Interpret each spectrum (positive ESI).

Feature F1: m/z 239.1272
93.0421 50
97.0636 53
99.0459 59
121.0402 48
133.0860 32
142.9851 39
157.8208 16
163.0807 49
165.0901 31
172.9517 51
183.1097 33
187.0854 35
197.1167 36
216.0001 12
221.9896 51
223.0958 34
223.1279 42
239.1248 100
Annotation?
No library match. No confident formula. Mass differences fit C2H2O to 197.1167. Fragments with one fitting formula: 133.0860 C6H13O3+. RT 119 s.

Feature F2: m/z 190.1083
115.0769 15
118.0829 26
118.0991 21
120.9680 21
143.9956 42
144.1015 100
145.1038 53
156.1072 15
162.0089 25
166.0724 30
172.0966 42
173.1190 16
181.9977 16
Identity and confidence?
Ion formula C8H16NO4+; adduct and structure open. A better scan would help confirm this. Much of the strong signal is not assigned to this ion. RT 131 s.

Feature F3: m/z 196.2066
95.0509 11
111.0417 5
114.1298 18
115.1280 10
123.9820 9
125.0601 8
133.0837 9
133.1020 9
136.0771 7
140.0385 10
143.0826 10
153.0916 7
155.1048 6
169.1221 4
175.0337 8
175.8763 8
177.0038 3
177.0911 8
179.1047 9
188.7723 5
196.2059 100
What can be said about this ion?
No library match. No confident formula. RT 180 s.

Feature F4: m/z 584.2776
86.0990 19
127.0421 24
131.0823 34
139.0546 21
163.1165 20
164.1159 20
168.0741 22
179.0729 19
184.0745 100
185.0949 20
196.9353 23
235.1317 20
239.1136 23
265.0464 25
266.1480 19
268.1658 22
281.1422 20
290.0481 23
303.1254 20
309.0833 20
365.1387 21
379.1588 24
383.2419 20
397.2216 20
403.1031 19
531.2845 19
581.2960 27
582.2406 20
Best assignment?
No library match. No confident formula. RT 215 s.

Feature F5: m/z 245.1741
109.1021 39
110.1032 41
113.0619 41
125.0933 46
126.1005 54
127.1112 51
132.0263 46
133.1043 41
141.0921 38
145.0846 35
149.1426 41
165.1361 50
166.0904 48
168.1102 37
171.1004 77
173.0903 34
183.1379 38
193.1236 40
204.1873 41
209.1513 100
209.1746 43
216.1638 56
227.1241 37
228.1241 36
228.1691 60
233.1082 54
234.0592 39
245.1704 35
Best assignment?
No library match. No confident formula. RT 174 s.

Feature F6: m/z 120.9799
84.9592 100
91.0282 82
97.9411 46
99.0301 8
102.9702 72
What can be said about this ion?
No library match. No confident formula. Mass differences fit H2O to 102.9702, 2 H2O to 84.9592. RT 103 s.

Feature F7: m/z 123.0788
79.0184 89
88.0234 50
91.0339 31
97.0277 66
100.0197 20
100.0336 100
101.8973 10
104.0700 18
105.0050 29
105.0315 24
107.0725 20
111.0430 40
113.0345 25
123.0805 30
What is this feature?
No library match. No confident formula. RT 118 s.

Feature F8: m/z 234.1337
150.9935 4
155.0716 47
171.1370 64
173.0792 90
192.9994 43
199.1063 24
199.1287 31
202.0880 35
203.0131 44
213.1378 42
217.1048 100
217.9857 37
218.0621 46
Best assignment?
Ion formula probably C10H20NO5+. RT 64 s.

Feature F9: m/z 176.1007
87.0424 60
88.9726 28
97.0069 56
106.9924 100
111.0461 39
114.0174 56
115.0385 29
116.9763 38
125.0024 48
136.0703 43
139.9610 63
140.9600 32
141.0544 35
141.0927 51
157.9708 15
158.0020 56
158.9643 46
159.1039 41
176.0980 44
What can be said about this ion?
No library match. No confident formula. Fragments with one fitting formula: 115.0385 C5H7O3+. RT 65 s.

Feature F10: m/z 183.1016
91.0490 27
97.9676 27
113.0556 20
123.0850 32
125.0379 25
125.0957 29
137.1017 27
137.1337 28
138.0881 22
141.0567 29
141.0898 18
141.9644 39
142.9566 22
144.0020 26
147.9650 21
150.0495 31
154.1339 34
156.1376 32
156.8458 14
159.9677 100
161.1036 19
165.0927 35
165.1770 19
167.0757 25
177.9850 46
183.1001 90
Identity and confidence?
Ion formula probably C10H15O3+. Much of the strong signal is not assigned to this ion. RT 208 s.

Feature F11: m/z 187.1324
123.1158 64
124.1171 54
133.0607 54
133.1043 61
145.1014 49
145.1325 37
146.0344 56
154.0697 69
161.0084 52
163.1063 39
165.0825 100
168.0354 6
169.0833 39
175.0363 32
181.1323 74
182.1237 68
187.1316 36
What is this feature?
Ion formula C10H19O3+; adduct and structure open. Possibly formed in the source. Much of the strong signal is not assigned to this ion. RT 222 s.

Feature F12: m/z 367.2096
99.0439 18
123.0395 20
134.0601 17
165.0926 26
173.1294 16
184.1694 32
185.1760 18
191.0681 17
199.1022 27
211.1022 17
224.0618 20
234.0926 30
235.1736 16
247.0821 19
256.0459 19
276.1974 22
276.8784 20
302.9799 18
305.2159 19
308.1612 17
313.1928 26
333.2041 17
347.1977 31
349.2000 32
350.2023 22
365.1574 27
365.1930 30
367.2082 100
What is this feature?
Ion formula probably C18H32NaO6+. Much of the strong signal is not assigned to this ion. RT 201 s.

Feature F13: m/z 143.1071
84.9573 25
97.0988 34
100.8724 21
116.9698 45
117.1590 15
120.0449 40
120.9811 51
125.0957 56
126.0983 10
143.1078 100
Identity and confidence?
Ion formula C8H15O2+; adduct and structure open. RT 72 s.

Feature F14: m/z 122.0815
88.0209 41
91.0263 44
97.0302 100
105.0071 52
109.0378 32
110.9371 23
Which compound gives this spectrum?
Ion formula probably C4H12NO3+. Much of the strong signal is not assigned to this ion. RT 151 s.

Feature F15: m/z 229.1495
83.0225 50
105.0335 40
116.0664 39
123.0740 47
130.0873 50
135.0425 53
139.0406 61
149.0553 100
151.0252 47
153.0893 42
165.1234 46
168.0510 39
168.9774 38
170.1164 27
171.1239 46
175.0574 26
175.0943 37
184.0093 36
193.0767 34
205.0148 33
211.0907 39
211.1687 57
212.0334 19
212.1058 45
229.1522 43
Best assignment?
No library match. No confident formula. RT 111 s.

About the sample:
Source: Homo sapiens
Instrument: maXis
Study design: Skin swabs from a single volunteer were collected at psoriasis lesions and at nearby healthy skin to compare skin metabolites. The design is a pilot observational comparison of lesional versus healthy skin, with blanks and empty swabs.
Run details: method: C18 reverse phase, ESI positive, maXis; extract: ethanol-water (1:1); material: skin swab; clinical group: healthy
Data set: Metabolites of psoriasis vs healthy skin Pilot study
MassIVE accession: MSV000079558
